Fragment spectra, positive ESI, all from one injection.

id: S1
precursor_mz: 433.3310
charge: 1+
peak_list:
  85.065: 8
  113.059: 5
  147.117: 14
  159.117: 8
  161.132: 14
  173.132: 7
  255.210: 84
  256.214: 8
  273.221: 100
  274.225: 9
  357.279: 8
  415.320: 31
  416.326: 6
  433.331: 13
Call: Tentatively Barbourgenin, CC1C2C(CC3C4CCC5CC(O)CCC5(C)C4CCC32C)OC12CCC(CO)CO2 or a related isomer (C27H44O4, [M+H]+). Estimated probability 0.50. RT 6.8 min.
Peaks: 433.331 precursor; 415.320 C27H43O3+ loss of H2O; 357.279 C24H37O2+ loss of C3H8O2; 273.221 C19H29O+; 255.210 C19H27+; 173.132 C13H17+; 161.132 C12H17+; 159.117 C12H15+; 147.117 C11H15+; 113.059 C6H9O2+; 85.065 C5H9O+

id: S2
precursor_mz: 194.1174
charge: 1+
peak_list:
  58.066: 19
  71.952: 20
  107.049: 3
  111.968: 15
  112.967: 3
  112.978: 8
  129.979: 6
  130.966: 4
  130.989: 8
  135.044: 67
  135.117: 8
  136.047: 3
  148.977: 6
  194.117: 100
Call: C11H16NO2+; most likely C11H16NO2 as [M]+. No structure assigned. Estimated probability 0.80. RT 6.7 min.
Peaks: 194.117 precursor; 135.117 C10H15+ loss of CHNO2; 135.044 C8H7O2+ loss of C3H9N; 107.049 C7H7O+ loss of C4H9NO; 58.066 C3H8N+
Chance of each structure for C11H16NO2 [M]+: (4-carboxyphenyl)methyl-trimethylazanium, C[N+](C)(C)Cc1ccc(C(=O)O)cc1, p=0.48; (3-carboxyphenyl)methyl-trimethylazanium, C[N+](C)(C)Cc1cccc(C(=O)O)c1, p=0.03; other, p=0.49

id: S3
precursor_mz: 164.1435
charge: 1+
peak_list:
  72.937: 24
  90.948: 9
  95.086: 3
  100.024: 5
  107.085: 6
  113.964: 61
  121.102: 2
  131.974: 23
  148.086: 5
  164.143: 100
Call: Likely inorganic or metal-containing ion. Estimated probability 0.80. RT 7.1 min.

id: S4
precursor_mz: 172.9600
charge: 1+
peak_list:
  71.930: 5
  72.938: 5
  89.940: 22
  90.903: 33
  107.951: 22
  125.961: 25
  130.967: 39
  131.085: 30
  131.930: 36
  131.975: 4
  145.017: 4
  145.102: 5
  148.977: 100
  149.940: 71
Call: Likely inorganic or metal-containing ion. Estimated probability 0.80. RT 7.0 min.

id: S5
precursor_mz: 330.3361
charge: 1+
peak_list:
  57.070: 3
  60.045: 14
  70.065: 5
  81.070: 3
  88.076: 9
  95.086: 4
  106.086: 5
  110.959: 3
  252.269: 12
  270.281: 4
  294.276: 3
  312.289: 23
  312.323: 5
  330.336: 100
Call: Composition C20H44NO2+; not identified further. Estimated probability 0.95. RT 6.5 min.
Peaks: 330.336 precursor; 252.269 C17H34N+ loss of C3H10O2; 106.086 C4H12NO2+; 95.086 C7H11+; 88.076 C4H10NO+; 81.070 C6H9+; 70.065 C4H8N+; 60.045 C2H6NO+; 57.070 C4H9+

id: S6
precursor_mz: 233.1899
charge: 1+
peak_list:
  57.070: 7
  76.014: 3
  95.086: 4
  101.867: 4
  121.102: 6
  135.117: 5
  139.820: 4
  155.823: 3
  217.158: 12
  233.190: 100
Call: C16H25O+; most likely C16H24O as [M+H]+. No structure assigned. Estimated probability 0.78. RT 6.9 min.
Peaks: 233.190 precursor; 217.158 C15H21O+ loss of CH4; 135.117 C10H15+ loss of C6H10O; 121.102 C9H13+; 95.086 C7H11+; 57.070 C4H9+
Chance of each structure for C16H24O [M+H]+: 1-(2,6,6-Trimethyl-2-cyclohexen-1-yl)-1,6-heptadien-3-one, C=CCCC(=O)C=CC1C(C)=CCCC1(C)C, p=0.46; 1-(2,6,6-trimethylcyclohex-2-en-1-yl)hepta-1,5-dien-3-one, CC=CCC(=O)C=CC1C(C)=CCCC1(C)C, p=0.19; 1-(2,6,6-trimethylcyclohex-2-en-1-ylidene)hept-6-en-3-one, C=CCCC(=O)CC=C1C(C)=CCCC1(C)C, p=0.05; other, p=0.30

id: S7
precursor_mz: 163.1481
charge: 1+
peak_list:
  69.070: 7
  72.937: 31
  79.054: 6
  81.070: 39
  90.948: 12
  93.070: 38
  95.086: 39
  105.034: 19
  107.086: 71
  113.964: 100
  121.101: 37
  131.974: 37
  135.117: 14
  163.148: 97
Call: Composition C12H19+; not identified further. Estimated probability 0.99. RT 6.7 min.
Peaks: 163.148 precursor; 135.117 C10H15+ loss of C2H4; 121.101 C9H13+ loss of C3H6; 107.086 C8H11+ loss of C4H8; 95.086 C7H11+ loss of C5H8; 93.070 C7H9+ loss of C5H10; 81.070 C6H9+ loss of C6H10; 79.054 C6H7+ loss of C6H12; 69.070 C5H9+ loss of C7H10

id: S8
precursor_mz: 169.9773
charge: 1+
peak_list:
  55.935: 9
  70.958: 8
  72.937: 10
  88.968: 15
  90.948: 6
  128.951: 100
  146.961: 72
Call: Likely inorganic or metal-containing ion. Estimated probability 0.80. RT 6.7 min.

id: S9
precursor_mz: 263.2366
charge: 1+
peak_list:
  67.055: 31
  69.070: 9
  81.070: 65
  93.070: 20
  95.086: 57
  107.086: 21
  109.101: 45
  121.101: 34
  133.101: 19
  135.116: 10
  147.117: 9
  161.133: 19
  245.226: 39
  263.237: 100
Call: Composition C18H31O+; not identified further. Likely class: Fatty Acyls. Estimated probability 1.00. RT 6.4 min.
Peaks: 263.237 precursor; 245.226 C18H29+ loss of H2O; 161.133 C12H17+; 147.117 C11H15+; 135.116 C10H15+; 133.101 C10H13+; 121.101 C9H13+; 109.101 C8H13+; 107.086 C8H11+; 95.086 C7H11+; 93.070 C7H9+; 81.070 C6H9+; 69.070 C5H9+; 67.055 C5H7+

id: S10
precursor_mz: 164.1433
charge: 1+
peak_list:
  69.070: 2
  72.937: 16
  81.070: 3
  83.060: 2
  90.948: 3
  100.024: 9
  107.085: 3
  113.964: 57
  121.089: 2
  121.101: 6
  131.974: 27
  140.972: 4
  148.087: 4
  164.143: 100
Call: Likely inorganic or metal-containing ion. This scan alone may not settle the call. Estimated probability 0.78. RT 6.4 min.

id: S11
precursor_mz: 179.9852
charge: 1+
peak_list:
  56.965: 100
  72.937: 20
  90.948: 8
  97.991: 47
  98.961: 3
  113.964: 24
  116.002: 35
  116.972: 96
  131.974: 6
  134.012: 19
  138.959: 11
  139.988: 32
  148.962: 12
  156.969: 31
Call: Likely inorganic or metal-containing ion. Estimated probability 0.80. RT 7.0 min.

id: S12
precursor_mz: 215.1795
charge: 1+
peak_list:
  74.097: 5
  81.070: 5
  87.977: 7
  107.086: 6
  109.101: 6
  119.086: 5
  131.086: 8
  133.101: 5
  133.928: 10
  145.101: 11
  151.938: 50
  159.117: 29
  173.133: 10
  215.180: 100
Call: Composition C16H23+; not identified further. This scan alone may not settle the call. Estimated probability 0.98. RT 7.1 min.
Peaks: 215.180 precursor; 173.133 C13H17+ loss of C3H6; 159.117 C12H15+ loss of C4H8; 145.101 C11H13+ loss of C5H10; 133.101 C10H13+ loss of C6H10; 131.086 C10H11+ loss of C6H12; 119.086 C9H11+ loss of C7H12; 109.101 C8H13+; 107.086 C8H11+; 81.070 C6H9+

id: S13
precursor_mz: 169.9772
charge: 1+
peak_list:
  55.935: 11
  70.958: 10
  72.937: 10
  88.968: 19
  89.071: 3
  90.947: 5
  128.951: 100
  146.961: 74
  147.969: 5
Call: Likely inorganic or metal-containing ion. Estimated probability 0.80. RT 7.1 min.

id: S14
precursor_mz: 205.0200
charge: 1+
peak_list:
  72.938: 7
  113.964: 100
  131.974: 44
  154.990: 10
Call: Likely inorganic or metal-containing ion. Estimated probability 0.80. RT 6.7 min.

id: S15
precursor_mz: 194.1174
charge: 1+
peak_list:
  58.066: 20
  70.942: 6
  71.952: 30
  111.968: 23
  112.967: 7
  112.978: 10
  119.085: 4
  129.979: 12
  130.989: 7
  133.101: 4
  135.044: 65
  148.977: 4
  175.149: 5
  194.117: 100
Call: C11H16NO2+; most likely C11H16NO2 as [M]+. No structure assigned. RT 6.4 min.

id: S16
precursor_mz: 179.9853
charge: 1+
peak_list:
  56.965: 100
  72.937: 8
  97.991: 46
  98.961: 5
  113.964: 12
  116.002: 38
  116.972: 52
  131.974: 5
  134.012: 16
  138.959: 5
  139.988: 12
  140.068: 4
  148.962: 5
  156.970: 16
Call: Likely inorganic or metal-containing ion. Estimated probability 0.80. RT 6.5 min.

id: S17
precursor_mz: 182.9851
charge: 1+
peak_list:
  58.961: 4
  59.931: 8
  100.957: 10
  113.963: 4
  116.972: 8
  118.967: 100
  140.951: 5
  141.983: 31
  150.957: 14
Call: Likely inorganic or metal-containing ion. Estimated probability 0.80. RT 6.6 min.

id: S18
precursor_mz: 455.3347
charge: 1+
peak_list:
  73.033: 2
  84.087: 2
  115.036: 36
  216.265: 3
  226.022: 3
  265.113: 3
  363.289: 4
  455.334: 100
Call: Tentative composition C24H48NaO6+. Estimated probability 0.71. RT 7.0 min.
Peaks: 455.334 precursor; 363.289 C23H39O3+ loss of CH9NaO3; 115.036 C3H8NaO3+

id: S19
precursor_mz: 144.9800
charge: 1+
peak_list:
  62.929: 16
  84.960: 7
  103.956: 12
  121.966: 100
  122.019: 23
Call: Likely inorganic or metal-containing ion. Estimated probability 0.80. RT 6.6 min.

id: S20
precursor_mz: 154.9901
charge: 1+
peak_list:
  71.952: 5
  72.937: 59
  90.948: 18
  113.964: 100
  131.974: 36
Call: Likely inorganic or metal-containing ion. Estimated probability 0.80. RT 6.6 min.

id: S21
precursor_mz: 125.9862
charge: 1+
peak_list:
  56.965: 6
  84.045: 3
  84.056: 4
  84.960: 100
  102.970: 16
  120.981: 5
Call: Probably not a sample metabolite as such: calcium adduct ion, CaC3H4NO2+. Estimated probability 0.65. RT 6.9 min.

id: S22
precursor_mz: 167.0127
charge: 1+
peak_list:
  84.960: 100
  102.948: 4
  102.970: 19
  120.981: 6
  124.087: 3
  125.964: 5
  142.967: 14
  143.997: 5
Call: Likely inorganic or metal-containing ion. Estimated probability 0.80. RT 6.5 min.

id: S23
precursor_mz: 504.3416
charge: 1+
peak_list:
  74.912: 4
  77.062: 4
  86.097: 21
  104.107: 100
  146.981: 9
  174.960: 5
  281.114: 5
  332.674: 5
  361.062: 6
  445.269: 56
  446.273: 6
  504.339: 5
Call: A weak lead: LPC O-16:0, C24H52NO6P, [M+Na]+. Estimated probability 0.63. RT 6.4 min.
Peaks: 504.339 precursor; 445.269 C21H43NaO6P+ loss of C3H9N; 281.114 C11H22O6P+; 146.981 C2H5NaO4P+; 104.107 C5H14NO+; 86.097 C5H12N+

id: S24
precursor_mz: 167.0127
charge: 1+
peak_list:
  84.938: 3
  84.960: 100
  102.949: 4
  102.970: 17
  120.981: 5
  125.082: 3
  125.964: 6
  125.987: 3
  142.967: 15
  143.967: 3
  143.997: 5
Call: Likely inorganic or metal-containing ion. Estimated probability 0.80. RT 6.9 min.

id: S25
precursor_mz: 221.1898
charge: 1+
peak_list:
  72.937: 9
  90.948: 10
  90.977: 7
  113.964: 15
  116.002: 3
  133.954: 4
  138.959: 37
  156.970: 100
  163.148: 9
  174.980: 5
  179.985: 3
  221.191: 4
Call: Likely inorganic or metal-containing ion. Estimated probability 0.80. RT 7.1 min.

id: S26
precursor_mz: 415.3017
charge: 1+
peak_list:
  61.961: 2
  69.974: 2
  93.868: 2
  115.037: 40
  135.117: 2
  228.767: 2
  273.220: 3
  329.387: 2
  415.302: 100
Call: Tentative composition C21H44NaO6+. This scan alone may not settle the call. Estimated probability 0.88. RT 6.4 min.
Peaks: 415.302 precursor; 135.117 C10H15+; 115.037 C3H8NaO3+

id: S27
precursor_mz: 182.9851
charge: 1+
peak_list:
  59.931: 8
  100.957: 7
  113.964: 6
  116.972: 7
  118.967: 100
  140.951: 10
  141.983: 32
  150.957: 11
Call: Likely inorganic or metal-containing ion. Estimated probability 0.80. RT 7.1 min.

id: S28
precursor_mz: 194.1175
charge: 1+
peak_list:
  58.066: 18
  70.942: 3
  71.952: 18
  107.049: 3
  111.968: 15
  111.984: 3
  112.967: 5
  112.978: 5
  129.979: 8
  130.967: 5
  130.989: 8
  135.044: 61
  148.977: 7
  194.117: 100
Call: C11H16NO2+; most likely C11H16NO2 as [M]+. No structure assigned. Estimated probability 0.80. RT 7.1 min.
Peaks: 194.117 precursor; 135.044 C8H7O2+ loss of C3H9N; 107.049 C7H7O+ loss of C4H9NO; 58.066 C3H8N+
Chance of each structure for C11H16NO2 [M]+: (4-carboxyphenyl)methyl-trimethylazanium, C[N+](C)(C)Cc1ccc(C(=O)O)cc1, p=0.48; (3-carboxyphenyl)methyl-trimethylazanium, C[N+](C)(C)Cc1cccc(C(=O)O)c1, p=0.03; other, p=0.49

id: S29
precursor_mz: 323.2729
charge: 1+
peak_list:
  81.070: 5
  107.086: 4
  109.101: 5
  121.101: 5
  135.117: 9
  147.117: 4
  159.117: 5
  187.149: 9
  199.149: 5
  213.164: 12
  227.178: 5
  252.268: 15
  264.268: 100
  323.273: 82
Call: Tentative composition C24H35+. This scan alone may not settle the call. Some main peaks are unassigned, so the spectrum may be mixed. RT 6.8 min.

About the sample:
Source: Rattus
MS platform: Q Exactive
Preparation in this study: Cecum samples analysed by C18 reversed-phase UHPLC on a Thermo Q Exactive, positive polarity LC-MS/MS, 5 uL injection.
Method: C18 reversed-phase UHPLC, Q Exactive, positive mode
Material: cecum
Data set: SEED - Rat Cecum
